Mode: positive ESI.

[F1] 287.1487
113.060 / 100 = C6H9O2+; 287.148 / 75 = C14H23O6+ (precursor); 125.096 / 57 = C8H13O+
155.106 / 55 = C9H15O2+; 97.101 / 49 = C7H13+; 189.112 / 45 = C9H17O4+
137.096 / 44 = C9H13O+; 143.070 / 38 = C7H11O3+; 95.085 / 33 = C7H11+
83.085 / 32 = C6H11+; 251.176 / 30; 119.085 / 28 = C9H11+
71.049 / 27 = C4H7O+; 69.070 / 24 = C5H9+; 81.070 / 22 = C6H9+
141.091 / 18 = C8H13O2+; 107.085 / 18 = C8H11+; 109.101 / 18 = C8H13+
111.080 / 17 = C7H11O+; 139.075 / 17 = C8H11O2+; 93.070 / 16 = C7H9+
97.065 / 16 = C6H9O+; 67.054 / 14 = C5H7+; 55.054 / 14 = C4H7+
182.154 / 13; 139.112 / 12 = C9H15O+; 269.186 / 12
227.127 / 12 = C12H19O4+
Best ion formula, uncertain: C14H23O6+. (p = 0.65). Retention 242 s.

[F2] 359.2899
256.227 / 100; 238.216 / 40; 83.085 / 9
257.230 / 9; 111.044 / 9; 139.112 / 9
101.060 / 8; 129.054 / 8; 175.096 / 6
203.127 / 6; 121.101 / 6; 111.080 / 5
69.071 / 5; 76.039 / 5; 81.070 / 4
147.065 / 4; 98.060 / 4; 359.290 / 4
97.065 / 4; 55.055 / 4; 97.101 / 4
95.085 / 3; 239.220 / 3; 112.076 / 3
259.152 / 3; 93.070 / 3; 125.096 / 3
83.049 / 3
By mass alone: 139.112 C9H15O+, 129.054 C6H9O3+, 121.101 C9H13+, 111.080 C7H11O+, 111.044 C6H7O2+, 101.060 C5H9O2+, 83.085 C6H11+. Ranked ion formulas (unconfirmed): C19H39N2O4+ (score 0.48, explains 88%). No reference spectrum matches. Retention 251 s.

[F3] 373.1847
125.096 / 100 = C8H13O+; 111.044 / 84 = C6H7O2+; 373.183 / 83 = C18H29O8+ (precursor)
189.112 / 81 = C9H17O4+; 101.060 / 80 = C5H9O2+; 97.101 / 72 = C7H13+
129.054 / 69 = C6H9O3+; 160.097 / 67; 227.127 / 48 = C12H19O4+
173.081 / 47 = C8H13O4+; 55.054 / 39 = C4H7+; 147.065 / 33 = C6H11O4+
83.049 / 29 = C5H7O+; 83.085 / 28 = C6H11+; 155.070 / 22 = C8H11O3+
107.085 / 21 = C8H11+; 185.081 / 17 = C9H13O4+; 81.070 / 15 = C6H9+
88.076 / 15; 245.138 / 14 = C12H21O5+; 67.054 / 13 = C5H7+
171.101 / 12 = C9H15O3+; 135.080 / 9 = C9H11O+; 69.070 / 9 = C5H9+
153.091 / 9 = C9H13O2+; 252.195 / 8; 93.070 / 8 = C7H9+
95.085 / 8 = C7H11+
Likely formula C18H28O8 ([M+H]+, ion C18H29O8+). A better scan would help confirm this. (p = 0.78). Retention 252 s.
Candidates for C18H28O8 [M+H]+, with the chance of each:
  O=C1CCCCC(=O)OCCOC(=O)CCCCC(=O)OCCCCO1 (in silico): 0.10
  other: 0.90

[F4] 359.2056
143.070 / 100 = C7H11O3+; 256.227 / 96; 125.096 / 90 = C8H13O+
342.227 / 84; 83.085 / 76 = C6H11+; 97.101 / 72 = C7H13+
69.070 / 71 = C5H9+; 225.185 / 53 = C14H25O2+; 55.054 / 48 = C4H7+
359.205 / 47 = C18H31O7+ (precursor); 161.081 / 46 = C7H13O4+; 189.112 / 42 = C9H17O4+
126.055 / 40; 91.054 / 39 = C7H7+; 175.096 / 37 = C8H15O4+
154.050 / 37; 115.075 / 36 = C6H11O2+; 115.039 / 34 = C5H7O3+
153.127 / 32 = C10H17O+; 111.080 / 30 = C7H11O+; 172.060 / 29
214.180 / 29; 97.065 / 29 = C6H9O+; 238.216 / 29
107.085 / 29 = C8H11+; 79.054 / 27 = C6H7+; 125.060 / 27 = C7H9O2+
111.044 / 26 = C6H7O2+
Best ion formula, uncertain: C18H31O7+. This ion alone may not settle the call. (p = 0.59). Retention 265 s.

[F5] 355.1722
355.172 / 100 = C16H28NaO7+ (precursor); 91.054 / 15 = C7H7+; 309.167 / 12 = C15H26NaO5+
293.173 / 8 = C15H26NaO4+; 95.085 / 7 = C7H11+; 107.085 / 6 = C8H11+
81.070 / 6 = C6H9+; 83.085 / 5 = C6H11+; 93.070 / 5 = C7H9+
111.080 / 5 = C7H11O+; 125.096 / 5 = C8H13O+; 85.065 / 5 = C5H9O+
121.101 / 5 = C9H13+; 139.075 / 4 = C8H11O2+; 109.101 / 4 = C8H13+
175.097 / 4 = C8H15O4+; 155.143 / 4 = C10H19O+; 263.163 / 4 = C16H23O3+
189.112 / 4 = C9H17O4+; 67.054 / 4 = C5H7+; 97.101 / 3 = C7H13+
167.106 / 3 = C10H15O2+; 149.096 / 3 = C10H13O+; 69.070 / 3 = C5H9+
135.117 / 3 = C10H15+; 111.044 / 3 = C6H7O2+; 119.086 / 3 = C9H11+
262.157 / 3 = C16H22O3+•
Best ion formula, uncertain: C16H28NaO7+. (p = 0.58). Retention 266 s.

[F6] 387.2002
387.200 / 100 = C19H31O8+ (precursor); 284.258 / 65; 139.112 / 57 = C9H15O+
101.060 / 55 = C5H9O2+; 111.044 / 53 = C6H7O2+; 203.128 / 51 = C10H19O4+
283.246 / 47; 129.054 / 44 = C6H9O3+; 121.101 / 41 = C9H13+
241.143 / 34 = C13H21O4+; 69.070 / 24 = C5H9+; 97.101 / 24 = C7H13+
287.146 / 22; 83.049 / 22 = C5H7O+; 81.070 / 22 = C6H9+
147.065 / 21 = C6H11O4+; 55.055 / 21 = C4H7+; 143.070 / 19 = C7H11O3+
266.248 / 19; 125.096 / 17 = C8H13O+; 97.065 / 15 = C6H9O+
86.060 / 15; 93.070 / 15 = C7H9+; 83.085 / 12 = C6H11+
95.085 / 12 = C7H11+; 185.081 / 11 = C9H13O4+; 282.242 / 11
189.112 / 11 = C9H17O4+
Best ion formula, uncertain: C19H31O8+. A better scan would help confirm this. (p = 0.83). Retention 267 s.

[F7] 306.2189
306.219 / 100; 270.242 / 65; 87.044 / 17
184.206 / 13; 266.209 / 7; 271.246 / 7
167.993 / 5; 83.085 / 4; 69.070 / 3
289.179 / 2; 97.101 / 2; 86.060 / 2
Best ion formula, uncertain: C17H33KNO+. This ion alone may not settle the call. Retention 276 s.

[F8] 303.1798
129.091 / 100 = C7H13O2+; 83.085 / 72 = C6H11+; 175.096 / 62 = C8H15O4+
111.080 / 54 = C7H11O+; 113.060 / 22 = C6H9O2+; 69.070 / 19 = C5H9+
115.075 / 17 = C6H11O2+; 157.086 / 10 = C8H13O3+; 55.054 / 10 = C4H7+
143.070 / 10 = C7H11O3+; 125.096 / 6 = C8H13O+; 161.081 / 6 = C7H13O4+
285.112 / 5; 137.060 / 5 = C8H9O2+; 97.065 / 5 = C6H9O+
189.112 / 4 = C9H17O4+; 130.094 / 4; 97.101 / 4 = C7H13+
139.075 / 4; 186.221 / 4; 100.039 / 4
176.100 / 3; 125.059 / 3
Likely formula C15H26O6 ([M+H]+, ion C15H27O6+). (p = 0.85). Retention 277 s.

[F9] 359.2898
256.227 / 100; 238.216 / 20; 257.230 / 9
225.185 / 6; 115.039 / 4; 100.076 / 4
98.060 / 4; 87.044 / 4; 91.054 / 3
Ranked ion formulas (unconfirmed): C19H39N2O4+ (score 0.53, explains 90%). Top candidate: [M+H]+ of C19H38N2O4. Under C19H39N2O4+: peaks explained: 256.227 C15H30NO2+, 238.216 C15H28NO+, 225.185 C14H25O2+, 115.039 C5H7O3+, 100.076 C5H10NO+. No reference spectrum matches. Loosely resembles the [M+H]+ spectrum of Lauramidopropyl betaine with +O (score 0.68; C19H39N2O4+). Retention 277 s.

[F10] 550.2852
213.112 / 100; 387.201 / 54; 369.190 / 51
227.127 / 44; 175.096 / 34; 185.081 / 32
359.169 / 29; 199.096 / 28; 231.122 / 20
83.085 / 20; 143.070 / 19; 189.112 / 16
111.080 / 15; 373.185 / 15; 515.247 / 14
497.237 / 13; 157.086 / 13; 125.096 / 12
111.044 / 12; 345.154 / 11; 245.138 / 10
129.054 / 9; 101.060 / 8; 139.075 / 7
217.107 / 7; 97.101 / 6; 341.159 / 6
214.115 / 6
Precursor loses H2O + NH3 to 515.247. Ranked ion formulas (unconfirmed): C25H44NO12+ (score 0.88, explains 100%). Top candidate: [M+NH4]+ of C25H40O12. Under C25H44NO12+: fragments: 515.247 C25H39O11+, 497.237 C25H37O10+, 387.201 C19H31O8+, 373.185 C18H29O8+, 369.190 C19H29O7+, 359.169 C17H27O8+, 345.154 C16H25O8+, 341.159 C17H25O7+, 245.138 C12H21O5+, 231.122 C11H19O5+, 227.127 C12H19O4+, 217.107 C10H17O5+, 213.112 C11H17O4+, 199.096 C10H15O4+, 189.112 C9H17O4+, 185.081 C9H13O4+, 175.096 C8H15O4+, 157.086 C8H13O3+, 143.070 C7H11O3+, 139.075 C8H11O2+, 129.054 C6H9O3+, 125.096 C8H13O+, 111.080 C7H11O+, 111.044 C6H7O2+, 101.060 C5H9O2+, 97.101 C7H13+, 83.085 C6H11+. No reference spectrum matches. Retention 291 s.

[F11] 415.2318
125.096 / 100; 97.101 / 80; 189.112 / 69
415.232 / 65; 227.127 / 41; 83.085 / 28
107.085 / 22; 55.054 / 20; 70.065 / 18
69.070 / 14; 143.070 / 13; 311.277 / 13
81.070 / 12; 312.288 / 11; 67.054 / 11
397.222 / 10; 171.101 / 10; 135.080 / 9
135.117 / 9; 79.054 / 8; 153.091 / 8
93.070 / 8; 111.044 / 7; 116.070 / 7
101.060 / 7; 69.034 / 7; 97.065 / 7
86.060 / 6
Precursor loses H2O to 397.222. By mass alone: 171.101 C9H15O3+, 153.091 C9H13O2+, 143.070 C7H11O3+, 135.117 C10H15+, 135.080 C9H11O+, 125.096 C8H13O+, 116.070 C5H10NO2+, 111.044 C6H7O2+, 107.085 C8H11+, 101.060 C5H9O2+, 97.101 C7H13+, 97.065 C6H9O+, 93.070 C7H9+, 86.060 C4H8NO+, 83.085 C6H11+, 81.070 C6H9+, 79.054 C6H7+, 70.065 C4H8N+, 69.070 C5H9+, 69.034 C4H5O+, 67.054 C5H7+, 55.054 C4H7+. Possible markers: 70.065 (proline immonium). Ranked ion formulas (unconfirmed): C22H31N4O4+ (score 0.10, explains 92%). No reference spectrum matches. Retention 296 s.

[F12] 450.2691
227.127 / 100 = C12H19O4+; 415.232 / 77 = C21H35O8+; 245.138 / 54 = C12H21O5+
189.112 / 53 = C9H17O4+; 125.096 / 44 = C8H13O+; 97.102 / 24
397.222 / 22 = C21H33O7+; 287.147 / 17 = C14H23O6+; 416.236 / 14
287.183 / 13; 269.174 / 12 = C15H25O4+; 255.159 / 11 = C14H23O4+
171.101 / 9 = C9H15O3+; 83.087 / 9; 228.131 / 9
107.087 / 9; 111.044 / 8 = C6H7O2+; 129.054 / 7 = C6H9O3+
101.061 / 7; 203.091 / 6 = C9H15O5+; 81.071 / 6
93.071 / 6; 185.080 / 6 = C9H13O4+; 215.127 / 6 = C11H19O4+
143.070 / 6 = C7H11O3+; 153.091 / 6 = C9H13O2+; 55.056 / 6
159.102 / 6
Best ion formula, uncertain: C21H40NO9+. Retention 296 s.

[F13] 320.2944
320.294 / 100 = C21H38NO+ (precursor); 91.054 / 32 = C7H7+; 228.232 / 16 = C14H30NO+
58.065 / 9 = C3H8N+; 212.237 / 6 = C14H30N+; 92.057 / 3
227.220 / 2; 101.060 / 2; 113.096 / 2 = C7H13O+
83.085 / 1 = C6H11+; 279.093 / 1; 229.235 / 1
69.070 / 1 = C5H9+; 55.054 / 1; 97.101 / 1
85.101 / 1; 226.216 / 1; 95.085 / 1
136.112 / 1
Likely formula C21H38NO ([M]+, ion C21H38NO+). Class: Benzene and substituted derivatives. (p = 0.91). Retention 298 s.
Candidates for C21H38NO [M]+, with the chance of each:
  benzyl-(12-hydroxydodecyl)-dimethylazanium, C[N+](C)(CCCCCCCCCCCCO)Cc1ccccc1: 0.30
  benzyl-(2-hydroxydodecyl)-dimethylazanium, CCCCCCCCCCC(O)C[N+](C)(C)Cc1ccccc1: 0.12
  benzyl-(11-hydroxydodecyl)-dimethylazanium, CC(O)CCCCCCCCCC[N+](C)(C)Cc1ccccc1: 0.10
  other: 0.48

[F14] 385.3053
282.242 / 100 = C17H32NO2+; 283.246 / 11; 112.076 / 10 = C6H10NO+
95.085 / 4; 197.190 / 3
Likely formula C21H40N2O4 ([M+H]+, ion C21H41N2O4+). (p = 0.74). Retention 299 s.

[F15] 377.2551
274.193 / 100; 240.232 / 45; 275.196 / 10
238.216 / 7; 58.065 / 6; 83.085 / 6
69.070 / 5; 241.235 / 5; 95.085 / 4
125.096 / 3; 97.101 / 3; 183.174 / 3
By mass alone: 83.085 C6H11+, 58.065 C3H8N+. No formula scored well. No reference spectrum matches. Retention 317 s.

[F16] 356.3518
356.351 / 100 = C22H46NO2+ (precursor); 155.143 / 23 = C10H19O+; 156.146 / 10
312.325 / 7 = C20H42NO+; 171.138 / 5 = C10H19O2+; 70.065 / 5 = C4H8N+
71.049 / 5 = C4H7O+; 81.070 / 5 = C6H9+; 95.085 / 5 = C7H11+
153.127 / 4 = C10H17O+; 97.065 / 4 = C6H9O+; 135.117 / 4 = C10H15+
200.201 / 3 = C12H26NO+; 57.034 / 3 = C3H5O+; 109.101 / 3 = C8H13+
186.221 / 3 = C12H28N+; 69.070 / 2 = C5H9+; 201.204 / 2
83.085 / 2 = C6H11+; 107.085 / 2 = C8H11+; 97.101 / 2 = C7H13+
113.096 / 2 = C7H13O+; 67.054 / 2 = C5H7+; 93.070 / 2 = C7H9+
85.101 / 1 = C6H13+; 202.217 / 1 = C12H28NO+; 116.071 / 1 = C5H10NO2+
57.070 / 1 = C4H9+
Best ion formula, uncertain: C22H46NO2+. (p = 0.76). Retention 317 s.

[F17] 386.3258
386.325 / 100 = C22H44NO4+ (precursor); 326.305 / 20 = C20H40NO2+; 101.060 / 9 = C5H9O2+
284.258 / 4 = C17H34NO2+; 81.070 / 4 = C6H9+; 83.085 / 3 = C6H11+
125.096 / 3 = C8H13O+; 326.234 / 3; 312.289 / 3 = C19H38NO2+
327.308 / 3; 286.274 / 3 = C17H36NO2+; 95.085 / 3 = C7H11+
127.075 / 3 = C7H11O2+; 97.101 / 2 = C7H13+; 156.102 / 2 = C8H14NO2+
369.238 / 2; 175.096 / 2 = C8H15O4+; 186.221 / 2 = C12H28N+
69.071 / 2 = C5H9+; 189.112 / 2 = C9H17O4+; 55.055 / 2 = C4H7+
223.169 / 2; 241.179 / 2 = C14H25O3+; 107.085 / 2 = C8H11+
139.075 / 2 = C8H11O2+; 109.101 / 2 = C8H13+; 181.158 / 2 = C12H21O+
351.216 / 1
Best ion formula, uncertain: C22H44NO4+. (p = 0.82). Retention 318 s.

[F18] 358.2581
170.117 / 100 = C9H16NO2+; 340.248 / 98 = C19H34NO4+; 254.211 / 82 = C15H28NO2+
83.085 / 36 = C6H11+; 95.085 / 33 = C7H11+; 254.247 / 32 = C16H32NO+
125.096 / 30 = C8H13O+; 255.214 / 26; 97.101 / 26 = C7H13+
156.102 / 25 = C8H14NO2+; 81.070 / 24 = C6H9+; 189.112 / 22 = C9H17O4+
69.070 / 21 = C5H9+; 107.085 / 20 = C8H11+; 153.127 / 20 = C10H17O+
135.117 / 19 = C10H15+; 155.143 / 18 = C10H19O+; 198.149 / 18 = C11H20NO2+
184.133 / 18 = C10H18NO2+; 170.153 / 15; 153.091 / 15 = C9H13O2+
111.080 / 14 = C7H11O+; 109.101 / 14 = C8H13+; 55.054 / 14 = C4H7+
202.216 / 14 = C12H28NO+; 156.147 / 13; 139.075 / 13 = C8H11O2+
341.252 / 13
Best ion formula, uncertain: C19H36NO5+. A better scan would help confirm this. (p = 0.76). Retention 320 s.

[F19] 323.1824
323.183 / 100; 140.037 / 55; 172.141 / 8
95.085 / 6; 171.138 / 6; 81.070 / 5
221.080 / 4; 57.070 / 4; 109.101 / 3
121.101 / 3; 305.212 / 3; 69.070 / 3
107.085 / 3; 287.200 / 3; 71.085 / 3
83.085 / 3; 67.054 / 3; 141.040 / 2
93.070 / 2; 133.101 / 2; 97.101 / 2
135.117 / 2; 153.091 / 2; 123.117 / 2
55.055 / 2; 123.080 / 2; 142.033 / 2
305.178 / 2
Likely formula C16H28O5 ([M+Na]+, ion C16H28NaO5+). Retention 321 s.

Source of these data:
Source given for the study: built environment
MS platform: Q Exactive
Surface location: stair_handrail
Setting: research building
Material: metal surface swab
Method: C18 positive ESI Q Exactive Plus
Extract: 50% ethanol
Study: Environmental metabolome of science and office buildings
